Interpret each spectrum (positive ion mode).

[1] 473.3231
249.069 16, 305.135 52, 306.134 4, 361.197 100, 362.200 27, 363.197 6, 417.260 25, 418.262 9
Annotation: Best ion formula, uncertain: C29H46O3P+. This scan alone may not settle the call. (p = 0.75). RT = 556 s.
Annotated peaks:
  361.197: C21H30O3P+
  417.260: C25H38O3P+ loss of C4H8
Structure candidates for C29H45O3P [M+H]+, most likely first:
  CC(C)(C)c1ccc(OP(C)(=O)Oc2ccc(C(C)(C)C)cc2C(C)(C)C)c(C(C)(C)C)c1 (0.16)
  bis(2,4-ditert-butylphenyl) methyl phosphite, COP(Oc1ccc(C(C)(C)C)cc1C(C)(C)C)Oc1ccc(C(C)(C)C)cc1C(C)(C)C (0.09)
  Cc1cc(C(C)(C)C)c(OP(O)Oc2ccc(C(C)(C)C)cc2C(C)(C)C)c(C(C)(C)C)c1 (0.07)
  none of these (0.68)

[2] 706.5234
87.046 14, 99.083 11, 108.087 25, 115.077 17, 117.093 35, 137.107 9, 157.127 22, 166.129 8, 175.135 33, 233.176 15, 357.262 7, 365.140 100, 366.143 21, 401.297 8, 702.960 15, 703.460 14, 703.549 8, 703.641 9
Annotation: Best ion formula, uncertain: C41H73NO6P+. Another ion of the same compound would help confirm this. RT = 551 s

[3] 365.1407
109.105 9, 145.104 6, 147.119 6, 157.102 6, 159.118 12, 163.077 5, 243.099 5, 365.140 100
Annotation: Best ion formula, uncertain: C20H22NaO5+. This scan alone may not settle the call. (p = 0.79). RT = 523 s.
Annotated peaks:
  147.119: C11H15+
  157.102: C12H13+
  159.118: C12H15+
  163.077: C10H11O2+
  243.099: C13H16NaO3+
  365.140: C20H22NaO5+ precursor

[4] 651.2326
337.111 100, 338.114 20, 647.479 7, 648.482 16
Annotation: Tentative formulas, best first: C31H39O15+ (52% of fragment height). RT = 502 s

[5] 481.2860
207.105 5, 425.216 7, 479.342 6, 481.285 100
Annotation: Best ion formula, uncertain: C32H37N2O2+. This scan alone may not settle the call. RT = 493 s

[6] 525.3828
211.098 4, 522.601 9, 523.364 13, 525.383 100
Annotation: Best ion formula, uncertain: C28H54NaO7+. This scan alone may not settle the call. RT = 514 s

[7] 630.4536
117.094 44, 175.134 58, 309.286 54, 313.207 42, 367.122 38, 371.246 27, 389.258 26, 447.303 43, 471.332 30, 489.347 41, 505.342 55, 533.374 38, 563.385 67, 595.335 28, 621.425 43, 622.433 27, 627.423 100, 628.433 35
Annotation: Composition C32H65NNaO9+; not identified further. Another ion of the same compound would help confirm this. RT = 512 s

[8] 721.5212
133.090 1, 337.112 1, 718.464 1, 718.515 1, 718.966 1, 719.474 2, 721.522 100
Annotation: Best ion formula, uncertain: C40H74NaO9+. Another ion of the same compound would help confirm this. RT = 471 s

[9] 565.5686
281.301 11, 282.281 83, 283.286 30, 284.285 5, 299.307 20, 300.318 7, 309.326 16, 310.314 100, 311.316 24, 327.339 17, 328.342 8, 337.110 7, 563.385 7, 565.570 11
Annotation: [M+H]+ of C36H72N2O2; probably N-[2-(hexadecanoylamino)ethyl]octadecanamide, CCCCCCCCCCCCCCCCCC(=O)NCCNC(=O)CCCCCCCCCCCCCCC or a near isomer. Likely class: Fatty Acyls. (p = 0.73). RT = 571 s.
Annotated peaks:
  282.281: C18H36NO+
  299.307: C18H39N2O+
  309.326: C20H41N2+
  310.314: C20H40NO+
  327.339: C20H43N2O+
  565.570: C36H73N2O2+ precursor
Structure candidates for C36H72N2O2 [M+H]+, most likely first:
  N-[2-(hexadecanoylamino)ethyl]octadecanamide, CCCCCCCCCCCCCCCCCC(=O)NCCNC(=O)CCCCCCCCCCCCCCC (0.73)
  none of these (0.27)

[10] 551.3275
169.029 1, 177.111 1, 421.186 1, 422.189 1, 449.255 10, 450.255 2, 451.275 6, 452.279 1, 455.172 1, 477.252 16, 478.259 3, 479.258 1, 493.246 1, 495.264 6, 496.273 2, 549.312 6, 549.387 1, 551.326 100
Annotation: Best ion formula, uncertain: C33H44FN2O4+. This scan alone may not settle the call. (p = 0.72). RT = 505 s.
Annotated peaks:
  421.186: C26H26FO4+
  477.252: C29H34FN2O3+ loss of C4H10O
  493.246: C29H34FN2O4+ loss of C4H10
  495.264: C29H36FN2O4+ loss of C4H8
  551.326: C33H44FN2O4+ precursor
Structure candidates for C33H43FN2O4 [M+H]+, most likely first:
  Cc1nc2c(cc(C3CCC(C)(C)CC3)n2C)c(-c2cc(F)c3c(c2C)CCCO3)c1C(OC(C)(C)C)C(=O)O (0.27)
  none of these (0.73)

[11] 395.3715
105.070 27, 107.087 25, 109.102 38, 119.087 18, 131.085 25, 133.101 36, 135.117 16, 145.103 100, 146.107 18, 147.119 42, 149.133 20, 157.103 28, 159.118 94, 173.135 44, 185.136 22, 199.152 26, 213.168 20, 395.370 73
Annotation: Best ion formula, uncertain: C29H47+. Likely class: Steroids and steroid derivatives. (p = 0.88). RT = 554 s.
Annotated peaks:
  105.070: C8H9+
  107.087: C8H11+
  109.102: C8H13+
  119.087: C9H11+
  131.085: C10H11+
  133.101: C10H13+
  135.117: C10H15+
  145.103: C11H13+
  149.133: C11H17+
  157.103: C12H13+
  159.118: C12H15+
  173.135: C13H17+
  395.370: C29H47+ precursor
Structure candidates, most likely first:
  Ikshusterol, CCC(CCC(C)C1CCC2C3C(O)C=C4CC(O)CCC4(C)C3CCC12C)C(C)C as [M+H-2H2O]+ (0.19)
  Stigmast-4-ene-3,6-diol, CCC(CCC(C)C1CCC2C3CC(O)C4=CC(O)CCC4(C)C3CCC12C)C(C)C as [M+H-2H2O]+ (0.04)
  CCC(CCC(C)C1CCC2C3C=CC4=CC=CCC4(C)C3CCC12C)C(C)C as [M+H]+ (0.04)
  none of these (0.73)

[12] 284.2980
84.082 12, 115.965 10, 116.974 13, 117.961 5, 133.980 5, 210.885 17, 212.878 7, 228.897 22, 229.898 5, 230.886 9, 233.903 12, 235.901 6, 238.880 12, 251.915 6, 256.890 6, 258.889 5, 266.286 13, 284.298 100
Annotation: C18H38NO+; most likely C18H37NO as [M+H]+. No structure assigned. RT = 559 s

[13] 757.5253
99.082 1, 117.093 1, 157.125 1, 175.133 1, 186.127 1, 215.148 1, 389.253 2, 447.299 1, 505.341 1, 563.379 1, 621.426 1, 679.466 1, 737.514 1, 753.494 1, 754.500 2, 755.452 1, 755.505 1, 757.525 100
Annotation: Best ion formula, uncertain: C42H75N2NaO6P+. Another ion of the same compound would help confirm this. RT = 562 s

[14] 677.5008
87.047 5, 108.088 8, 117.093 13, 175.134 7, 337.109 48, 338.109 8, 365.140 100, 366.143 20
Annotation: Best ion formula, uncertain: C37H70N2NaO7+. This scan alone may not settle the call. RT = 538 s

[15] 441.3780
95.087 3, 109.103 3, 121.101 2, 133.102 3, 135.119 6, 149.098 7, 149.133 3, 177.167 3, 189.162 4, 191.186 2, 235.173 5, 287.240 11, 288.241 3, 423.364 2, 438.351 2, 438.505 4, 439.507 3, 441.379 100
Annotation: Best ion formula, uncertain: C30H49O2+. This scan alone may not settle the call. (p = 0.85). RT = 534 s.
Annotated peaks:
  95.087: C7H11+
  121.101: C9H13+
  133.102: C10H13+
  149.098: C10H13O+
  149.133: C11H17+
  287.240: C20H31O+
  423.364: C30H47O+ loss of H2O
  441.379: C30H49O2+ precursor
Structure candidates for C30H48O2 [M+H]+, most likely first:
  11-oxo-alpha-amyrin, CC1CCC2(C)CCC3(C)C(=CC(=O)C4C5(C)CCC(O)C(C)(C)C5CCC43C)C2C1C (0.12)
  11-oxo-beta-amyrin, CC1(C)CCC2(C)CCC3(C)C(=CC(=O)C4C5(C)CCC(O)C(C)(C)C5CCC43C)C2C1 (0.10)
  none of these (0.78)

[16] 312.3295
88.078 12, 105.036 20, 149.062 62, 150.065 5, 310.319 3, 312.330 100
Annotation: Best ion formula, uncertain: C20H42NO+. This scan alone may not settle the call. RT = 531 s

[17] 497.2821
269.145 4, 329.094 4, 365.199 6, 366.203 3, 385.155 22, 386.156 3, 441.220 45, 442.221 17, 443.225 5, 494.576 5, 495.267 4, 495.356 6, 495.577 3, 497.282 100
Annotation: [M+Na]+ of C28H43O4P; best candidate, uncertain: bis(2,4-ditert-butylphenyl) hydrogen phosphate, CC(C)(C)c1ccc(OP(=O)(O)Oc2ccc(C(C)(C)C)cc2C(C)(C)C)c(C(C)(C)C)c1. Likely class: Organic phosphoric acids and derivatives. Another ion of the same compound would help confirm this. (p = 0.53). RT = 489 s.
Annotated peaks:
  329.094: C16H19NaO4P+
  385.155: C20H27NaO4P+
  441.220: C24H35NaO4P+ loss of C4H8
  497.282: C28H43NaO4P+ precursor

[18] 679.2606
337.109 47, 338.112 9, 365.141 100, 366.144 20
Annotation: Tentative formulas, best first: C33H43O15+ (81% of fragment height). RT = 517 s

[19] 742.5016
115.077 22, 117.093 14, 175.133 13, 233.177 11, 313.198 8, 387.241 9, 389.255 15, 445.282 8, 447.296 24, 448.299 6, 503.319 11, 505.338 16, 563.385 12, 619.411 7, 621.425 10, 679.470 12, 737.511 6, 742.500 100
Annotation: Tentative formulas, best first: C40H73NO9P+ (96% of fragment height). RT = 569 s

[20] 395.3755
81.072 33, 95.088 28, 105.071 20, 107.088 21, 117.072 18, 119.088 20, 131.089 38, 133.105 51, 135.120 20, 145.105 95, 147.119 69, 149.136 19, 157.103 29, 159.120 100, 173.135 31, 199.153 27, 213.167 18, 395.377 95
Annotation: Not annotated. RT = 472 s

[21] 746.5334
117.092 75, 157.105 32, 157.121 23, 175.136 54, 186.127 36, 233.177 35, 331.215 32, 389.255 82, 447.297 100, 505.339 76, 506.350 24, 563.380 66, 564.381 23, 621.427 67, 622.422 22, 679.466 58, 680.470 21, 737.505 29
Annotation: Not annotated. RT = 562 s

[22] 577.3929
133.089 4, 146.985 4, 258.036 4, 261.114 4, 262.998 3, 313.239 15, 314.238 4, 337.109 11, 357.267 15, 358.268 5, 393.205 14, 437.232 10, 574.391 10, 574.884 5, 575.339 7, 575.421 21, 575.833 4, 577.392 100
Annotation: Best ion formula, uncertain: C28H58NaO10+. RT = 535 s

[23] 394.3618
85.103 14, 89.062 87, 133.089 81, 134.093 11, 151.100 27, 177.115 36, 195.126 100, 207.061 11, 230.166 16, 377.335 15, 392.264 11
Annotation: Losses from the precursor: NH3 to 377.335. By mass alone: 89.062 C4H9O2+, 85.103 C6H13+. Often a marker: 89.062 (polyethylene glycol unit); isomers are possible. RT = 457 s

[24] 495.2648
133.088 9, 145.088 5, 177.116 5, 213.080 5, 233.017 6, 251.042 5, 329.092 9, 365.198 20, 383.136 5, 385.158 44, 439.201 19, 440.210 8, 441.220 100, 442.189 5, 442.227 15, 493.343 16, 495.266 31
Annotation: C30H40O4P+; most likely C30H39O4P as [M+H]+. No structure assigned. This scan alone may not settle the call. (p = 0.72). RT = 484 s.
Annotated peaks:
  329.092: C18H18O4P+
  385.158: C22H26O4P+
  439.201: C26H32O4P+ loss of C4H8
  441.220: C26H34O4P+ loss of C4H6
  495.266: C30H40O4P+ precursor
Structure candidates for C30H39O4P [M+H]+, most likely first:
  tris(4-tert-butylphenyl) phosphate, CC(C)(C)c1ccc(OP(=O)(Oc2ccc(C(C)(C)C)cc2)Oc2ccc(C(C)(C)C)cc2)cc1 (0.29)
  tris[4-(2-methylpropyl)phenyl] phosphate, CC(C)Cc1ccc(OP(=O)(Oc2ccc(CC(C)C)cc2)Oc2ccc(CC(C)C)cc2)cc1 (0.09)
  none of these (0.62)

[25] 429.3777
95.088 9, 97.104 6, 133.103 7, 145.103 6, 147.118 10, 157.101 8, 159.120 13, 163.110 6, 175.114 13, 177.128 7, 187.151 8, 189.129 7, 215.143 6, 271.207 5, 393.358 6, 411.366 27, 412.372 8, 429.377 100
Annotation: C29H49O2+; most likely C29H48O2 as [M+H]+. No structure assigned. Likely class: Steroids and steroid derivatives. (p = 0.85). RT = 564 s.
Annotated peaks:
  133.103: C10H13+
  145.103: C11H13+
  147.118: C11H15+
  157.101: C12H13+
  163.110: C11H15O+
  175.114: C12H15O+
  177.128: C12H17O+
  189.129: C13H17O+
  215.143: C15H19O+
  271.207: C19H27O+
  411.366: C29H47O+ loss of H2O
  429.377: C29H49O2+ precursor
Structure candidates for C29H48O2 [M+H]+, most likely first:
  CCC(CCC(C)C1CCC2C3C(=O)C=C4CC(O)CCC4(C)C3CCC12C)C(C)C (0.23)
  6alpha-hydroxystigmast-4-en-3-one, CCC(CCC(C)C1CCC2C3CC(O)C4=CC(=O)CCC4(C)C3CCC12C)C(C)C (0.10)
  CCC(CCC(C)C1CCC2C3C(C=O)=C4CC(O)CCC4(C)C3CCC12C)C(C)C (0.05)
  none of these (0.62)

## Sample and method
Species: Homo sapiens
Mass spectrometer: maXis
Preparation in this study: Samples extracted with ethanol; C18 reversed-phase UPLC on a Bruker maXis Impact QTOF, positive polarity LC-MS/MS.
Material: skin swab
Clinical group: healthy late preterm infant
Method: C18 RP-UPLC maXis Impact positive mode
Repository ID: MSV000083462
